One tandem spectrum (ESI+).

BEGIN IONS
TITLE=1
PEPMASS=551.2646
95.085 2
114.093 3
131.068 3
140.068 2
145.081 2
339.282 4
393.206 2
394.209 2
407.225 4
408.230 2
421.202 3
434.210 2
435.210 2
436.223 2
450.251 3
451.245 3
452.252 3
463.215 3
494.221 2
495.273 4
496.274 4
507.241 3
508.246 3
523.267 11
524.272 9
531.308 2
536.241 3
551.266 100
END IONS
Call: Losses from the precursor: CO to 523.267. Fragments with one fitting formula: 114.093 C6H12NO+. Retention 516 s.

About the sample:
Species: Mus musculus
Acquired on: maXis
Treatment: control with PIC
Material: cecum
Study: CalTech murine model autism study
Accession: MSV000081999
